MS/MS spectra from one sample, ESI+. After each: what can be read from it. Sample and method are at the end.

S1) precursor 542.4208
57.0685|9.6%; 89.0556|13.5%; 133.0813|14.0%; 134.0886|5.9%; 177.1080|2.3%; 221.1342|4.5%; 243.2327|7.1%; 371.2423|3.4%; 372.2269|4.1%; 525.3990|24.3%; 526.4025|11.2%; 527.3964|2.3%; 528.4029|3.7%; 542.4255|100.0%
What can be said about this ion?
The ion is C27H60NO9+. A better scan would help confirm this. RT = 2.5 min

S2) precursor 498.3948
57.0696|22.4% C4H9+; 71.0846|22.5% C5H11+; 85.0997|23.3% C6H13+; 89.0591|100.0% C4H9O2+; 90.0612|11.7%; 117.0909|9.7% C6H13O2+; 133.0855|59.9% C6H13O3+; 155.1783|9.5% C11H23+; 177.1109|21.7% C8H17O4+; 243.2269|13.5%; 287.2603|8.7%; 327.1984|22.4% C14H31O8+; 481.3697|32.6% C25H53O8+ (NH3 lost); 482.3727|9.0%
What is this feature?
Tentatively CCCCCCCCCCCOCCOCCOCCOCCOCCOCCOCCO or a related isomer (C25H52O8, [M+NH4]+). Class: Organooxygen compounds. RT = 2.5 min.
Possible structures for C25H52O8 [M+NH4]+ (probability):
  54% CCCCCCCCCCCOCCOCCOCCOCCOCCOCCOCCO
  46% not listed

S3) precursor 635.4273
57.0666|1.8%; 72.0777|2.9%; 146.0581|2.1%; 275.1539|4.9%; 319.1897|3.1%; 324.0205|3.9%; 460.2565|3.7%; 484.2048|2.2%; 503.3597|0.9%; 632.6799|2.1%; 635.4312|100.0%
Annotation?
Tentative composition C31H64NaO11+. This ion alone may not settle the call. RT = 2.5 min

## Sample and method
Source: Antarctic bacteria
Mass spectrometer: Agilent QTOF
Medium: YEME
Treatment: sodium nitroprusside (SNP)
Title: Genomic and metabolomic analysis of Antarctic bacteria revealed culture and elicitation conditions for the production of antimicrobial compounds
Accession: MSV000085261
